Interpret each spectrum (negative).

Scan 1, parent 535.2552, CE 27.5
[59.0138,43] C2H3O2-|[61.9884,29]|[117.0347,247] C8H5O-|[119.0502,93] C8H7O-|[145.0295,1000] C9H5O2-|[146.0331,32]|[163.0401,97] C9H7O3-|[373.2603,33]|[389.1805,41]|[535.2540,525] precursor
ID: Tentative composition C28H39O10-.

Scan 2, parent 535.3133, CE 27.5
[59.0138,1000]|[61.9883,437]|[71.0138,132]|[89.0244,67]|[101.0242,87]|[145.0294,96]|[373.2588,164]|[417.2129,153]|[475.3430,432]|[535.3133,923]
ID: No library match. No confident formula. Fragments with one fitting formula: 101.0242 C4H5O3-, 89.0244 C3H5O3-, 71.0138 C3H3O2-, 59.0138 C2H3O2-.

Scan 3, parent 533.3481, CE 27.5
[59.0138,1000] C2H3O2-
ID: Tentative composition C31H49O7-.

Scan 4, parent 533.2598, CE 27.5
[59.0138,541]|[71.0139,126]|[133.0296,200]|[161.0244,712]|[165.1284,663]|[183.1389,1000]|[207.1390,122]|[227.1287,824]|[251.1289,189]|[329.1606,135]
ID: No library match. Ranked ion formulas (unconfirmed): C25H41O12-, score 0.90. If C25H41O12-: peaks explained: 329.1606 C16H25O7-, 251.1289 C14H19O4-, 227.1287 C12H19O4-, 207.1390 C13H19O2-, 183.1389 C11H19O2-, 165.1284 C11H17O-, 161.0244 C9H5O3-, 133.0296 C8H5O2-, 71.0139 C3H3O2-, 59.0138 C2H3O2-.

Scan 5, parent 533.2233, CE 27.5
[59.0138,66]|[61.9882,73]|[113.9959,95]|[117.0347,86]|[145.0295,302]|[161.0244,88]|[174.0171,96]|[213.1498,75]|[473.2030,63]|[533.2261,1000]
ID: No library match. No confident formula. Losses from the precursor: C2H4O2 to 473.2030. Fragments with one fitting formula: 59.0138 C2H3O2-.

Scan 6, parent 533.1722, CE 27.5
[85.0295,82] C4H5O2-|[93.0346,29]|[191.0560,1000] C7H11O6-|[192.0594,22]
ID: Tentative composition C19H33O17-.

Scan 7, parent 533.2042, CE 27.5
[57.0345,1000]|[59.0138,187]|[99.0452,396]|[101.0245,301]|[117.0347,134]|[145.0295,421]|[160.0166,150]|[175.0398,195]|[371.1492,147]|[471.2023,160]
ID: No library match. Ranked ion formulas (unconfirmed): C28H29N4O7-, score 0.22. Fragments with one fitting formula: 101.0245 C4H5O3-, 99.0452 C5H7O2-, 59.0138 C2H3O2-, 57.0345 C3H5O-.

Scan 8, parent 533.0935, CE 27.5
[59.0138,498] C2H3O2-|[71.0137,215] C3H3O2-|[255.0298,344]|[281.0822,266] C17H13O4-|[284.0327,429] C15H8O6-•|[285.0404,644] C15H9O6-|[329.1388,182]|[473.1812,906]|[489.1036,249] C23H21O12- loss of CO2|[491.1924,1000]
ID: Ion formula C24H21O14-; adduct and structure open. Likely class: Flavonoids.

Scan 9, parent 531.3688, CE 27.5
[59.0138,1000] C2H3O2-
ID: Tentative composition C32H51O6-.

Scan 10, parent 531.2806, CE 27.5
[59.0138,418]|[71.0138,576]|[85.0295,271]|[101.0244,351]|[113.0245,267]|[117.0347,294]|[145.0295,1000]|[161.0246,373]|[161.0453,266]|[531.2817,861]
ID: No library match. Ranked ion formulas (unconfirmed): C26H43O11-, score 0.89. If C26H43O11-: fragment formulas: 161.0453 C6H9O5-, 161.0246 C9H5O3-, 145.0295 C9H5O2-, 117.0347 C8H5O-, 113.0245 C5H5O3-, 101.0244 C4H5O3-, 85.0295 C4H5O2-, 71.0138 C3H3O2-, 59.0138 C2H3O2-.

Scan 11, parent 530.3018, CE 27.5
[78.9590,163]|[152.9956,28]|[168.0428,28]|[224.0693,77]|[242.0793,20]|[255.2327,1000] C16H31O2-|[256.2364,48]|[480.3092,617]|[481.3130,42]
ID: Probably LPC 16:0, C24H50NO7P, as [M+Cl]-.

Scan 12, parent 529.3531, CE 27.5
[59.0138,1000] C2H3O2-|[191.0559,60] C7H11O6-|[471.3467,67]
ID: Tentative composition C32H49O6-.

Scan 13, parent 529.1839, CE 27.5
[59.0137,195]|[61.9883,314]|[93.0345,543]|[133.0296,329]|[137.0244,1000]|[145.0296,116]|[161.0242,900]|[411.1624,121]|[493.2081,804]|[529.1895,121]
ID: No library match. No confident formula. Losses from the precursor: HCl to 493.2081. Fragments with one fitting formula: 93.0345 C6H5O-, 59.0137 C2H3O2-. Commonly read as 93.0345 (phenolate), though other structures fit.

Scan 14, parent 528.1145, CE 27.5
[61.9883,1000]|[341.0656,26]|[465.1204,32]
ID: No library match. Ranked ion formulas (unconfirmed): C17H28N3O12P2-, score 0.17; C25H27BrN3O5-, score 0.12.

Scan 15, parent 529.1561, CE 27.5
[67.0189,90] C4H3O-|[87.0088,122] C3H3O3-|[93.0346,633] C6H5O-|[134.0374,167] C8H6O2-•|[173.0454,208] C7H9O5-|[178.0271,95]|[191.0560,1000] C7H11O6-|[193.0504,217] C10H9O4-|[367.1032,237] C17H19O9- loss of C6H10O5|[529.1567,758] precursor
ID: [M-H]- of C23H30O14; a weak lead is COc1cc(C=CC(=O)OC2CC(O)(C(=O)O)CC(O)C2O)ccc1OC1OC(CO)C(O)C(O)C1O or something close to it.
Chance of each structure for C23H30O14 [M-H]-: COc1cc(C=CC(=O)OC2CC(O)(C(=O)O)CC(O)C2O)ccc1OC1OC(CO)C(O)C(O)C1O, p=0.19; other, p=0.81

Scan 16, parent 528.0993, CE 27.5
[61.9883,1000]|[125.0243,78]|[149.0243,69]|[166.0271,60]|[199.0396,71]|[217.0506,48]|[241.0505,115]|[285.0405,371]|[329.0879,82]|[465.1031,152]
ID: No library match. No confident formula. Fragments with one fitting formula: 149.0243 C8H5O3-, 125.0243 C6H5O3-.

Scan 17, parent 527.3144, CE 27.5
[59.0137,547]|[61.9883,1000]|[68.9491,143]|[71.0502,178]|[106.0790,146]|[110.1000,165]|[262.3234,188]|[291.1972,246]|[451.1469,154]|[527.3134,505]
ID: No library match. No confident formula. Fragments with one fitting formula: 71.0502 C4H7O-, 59.0137 C2H3O2-.

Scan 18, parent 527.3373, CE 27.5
[59.0138,1000] C2H3O2-|[97.0659,53] C6H9O-|[423.3263,20]|[527.3375,193] precursor
ID: Tentative composition C32H47O6-.

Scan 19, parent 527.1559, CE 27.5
[61.9883,92]|[80.9652,236]|[94.9808,59]|[107.0139,254]|[125.0245,485] C6H5O3-|[139.0401,78] C7H7O3-|[169.0142,651] C7H5O5-|[183.0297,247] C8H7O5-|[225.0076,88]|[527.1588,1000] precursor
ID: Tentative composition C27H27O11-.

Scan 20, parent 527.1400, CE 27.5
[123.0089,182]|[125.0244,570] C6H5O3-|[150.0323,228] C8H6O3-•|[165.0556,164] C9H9O3-|[168.0064,135] C7H4O5-•|[169.0141,832] C7H5O5-|[313.0565,205] C13H13O9-|[479.1194,853] C22H23O12- loss of CH4O2|[509.1301,157] C23H25O13- loss of H2O|[527.1403,1000] precursor
ID: [M-H]- of C23H28O14; a weak lead is COc1cc(C(O)C(CO)OC2OC(COC(=O)c3cc(O)c(O)c(O)c3)C(O)C(O)C2O)ccc1O or something close to it.

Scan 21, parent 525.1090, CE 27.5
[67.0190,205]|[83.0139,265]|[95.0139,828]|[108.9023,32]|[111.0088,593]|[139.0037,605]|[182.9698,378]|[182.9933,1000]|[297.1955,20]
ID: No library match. No confident formula. Fragments with one fitting formula: 111.0088 C5H3O3-, 95.0139 C5H3O2-, 83.0139 C4H3O2-, 67.0190 C4H3O-.

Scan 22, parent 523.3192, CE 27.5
[59.0138,635] C2H3O2-|[61.9883,176]|[93.0349,478] C6H5O-|[137.0243,862] C7H5O3-|[152.9954,160] C4H6ClO4-|[295.2282,484] C18H31O3-|[443.3545,479] C29H47O3- loss of CHClO2|[457.3309,199]|[485.3252,394]|[487.3443,1000] C30H47O5- loss of HCl
ID: Tentative composition C30H48ClO5-.

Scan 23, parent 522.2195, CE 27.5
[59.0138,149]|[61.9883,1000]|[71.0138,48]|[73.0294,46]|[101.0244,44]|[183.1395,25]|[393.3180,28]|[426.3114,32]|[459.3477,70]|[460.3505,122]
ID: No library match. Ranked ion formulas (unconfirmed): C22H36NO13-, score 0.90. If C22H36NO13-: assigned ions: 101.0244 C4H5O3-, 73.0294 C3H5O2-, 71.0138 C3H3O2-, 59.0138 C2H3O2-.

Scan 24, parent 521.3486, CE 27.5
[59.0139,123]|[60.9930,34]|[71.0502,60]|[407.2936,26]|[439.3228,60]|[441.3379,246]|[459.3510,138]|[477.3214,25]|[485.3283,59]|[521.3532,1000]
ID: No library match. No confident formula. Losses from the precursor: 2 H2O to 485.3283. Fragments with one fitting formula: 71.0502 C4H7O-, 59.0139 C2H3O2-.

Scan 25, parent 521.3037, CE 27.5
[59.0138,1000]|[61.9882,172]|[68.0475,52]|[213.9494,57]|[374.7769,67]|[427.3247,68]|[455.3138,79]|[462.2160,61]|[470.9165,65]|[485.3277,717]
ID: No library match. No confident formula. Losses from the precursor: HCl to 485.3277. Fragments with one fitting formula: 59.0138 C2H3O2-.

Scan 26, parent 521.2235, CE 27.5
[59.0137,549] C2H3O2-|[71.0138,426] C3H3O2-|[87.0451,1000] C4H7O2-|[89.0244,570] C3H5O3-|[125.0245,326] C6H5O3-|[149.0454,289] C5H9O5-|[293.0878,296] C11H17O9-|[457.3337,287]|[459.3481,820]|[503.3395,435]
ID: Tentative composition C23H37O13-.

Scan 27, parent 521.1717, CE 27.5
[59.0137,27]|[72.9929,23]|[73.0294,23]|[75.0087,350] C2H3O3-|[143.0355,42] C6H7O4-|[161.0454,42] C6H9O5-|[179.0560,1000] C6H11O6-|[180.0603,25]
ID: Tentative composition C18H33O17-.

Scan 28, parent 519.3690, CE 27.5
[59.0138,1000] C2H3O2-
ID: Tentative composition C31H51O6-.

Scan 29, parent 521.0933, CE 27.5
[60.9930,133] CHO3-|[61.9882,62]|[70.0877,35]|[88.9880,1000] C2HO4-
ID: Tentative composition C23H21O14-.

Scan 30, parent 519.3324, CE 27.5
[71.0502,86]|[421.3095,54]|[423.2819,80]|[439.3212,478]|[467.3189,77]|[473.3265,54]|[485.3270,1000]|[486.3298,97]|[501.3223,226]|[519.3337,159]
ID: Ion formula C30H47O7-; adduct and structure open.

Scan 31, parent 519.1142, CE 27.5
[199.0401,83] C12H7O3-|[227.0348,67] C13H7O4-|[243.0296,238] C13H7O5-|[255.0296,173]|[271.0246,413]|[299.0195,724]|[300.0268,267]|[314.0431,508] C16H10O7-•|[315.0506,1000] C16H11O7-|[519.1130,410] precursor
ID: [M-H]- of C24H24O13; a weak lead is isorhamnetin 3-(6''-acetylgalactoside), COc1cc(-c2oc3cc(O)cc(O)c3c(=O)c2OC2OC(COC(C)=O)C(O)C(O)C2O)ccc1O or something close to it. Likely class: Flavonoids.
Chance of each structure for C24H24O13 [M-H]-: isorhamnetin 3-(6''-acetylgalactoside), COc1cc(-c2oc3cc(O)cc(O)c3c(=O)c2OC2OC(COC(C)=O)C(O)C(O)C2O)ccc1O, p=0.20; other, p=0.80

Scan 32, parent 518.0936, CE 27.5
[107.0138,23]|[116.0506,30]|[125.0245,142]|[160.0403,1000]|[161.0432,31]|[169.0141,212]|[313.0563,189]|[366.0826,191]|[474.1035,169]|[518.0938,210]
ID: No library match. No confident formula. Losses from the precursor: CO2 to 474.1035. Fragments with one fitting formula: 125.0245 C6H5O3-.

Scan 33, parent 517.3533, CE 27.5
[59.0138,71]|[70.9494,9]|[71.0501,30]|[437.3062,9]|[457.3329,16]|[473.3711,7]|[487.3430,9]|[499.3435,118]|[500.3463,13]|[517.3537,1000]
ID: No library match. Ranked ion formulas (unconfirmed): C31H49O6-, score 0.95. The first would be C31H50O6 as [M-H]-. If C31H49O6-: peaks explained: 499.3435 C31H47O5-, 487.3430 C30H47O5-, 457.3329 C29H45O4-, 437.3062 C29H41O3-, 71.0501 C4H7O-, 59.0138 C2H3O2-. Losses from the precursor: H2O to 499.3435, C2H4O2 to 457.3329.

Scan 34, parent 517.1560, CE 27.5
[59.0138,220] C2H3O2-|[71.0138,216] C3H3O2-|[89.0244,216] C3H5O3-|[132.0216,143]|[134.0374,609] C8H6O2-•|[160.0165,803]|[175.0400,1000] C10H7O3-|[193.0505,860] C10H9O4-|[235.0612,277] C12H11O5-|[517.1569,623] precursor
ID: [M-H]- of C22H30O14; a weak lead is COc1cc(C=CC(=O)OCC2OC(CO)(OC3OC(CO)C(O)C(O)C3O)C(O)C2O)ccc1O or something close to it. Likely class: Cinnamic acids and derivatives.
Chance of each structure for C22H30O14 [M-H]-: Arillatose B, COc1cc(C=CC(=O)OCC2OC(OC3(CO)OC(CO)C(O)C3O)C(O)C(O)C2O)ccc1O, p=0.16; COc1cc(C=CC(=O)OCC2OC(CO)(OC3OC(CO)C(O)C(O)C3O)C(O)C2O)ccc1O, p=0.07; other, p=0.77

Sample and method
Organism listed for the study: Rosa multiflora
Mass spectrometer: Q Exactive
Project: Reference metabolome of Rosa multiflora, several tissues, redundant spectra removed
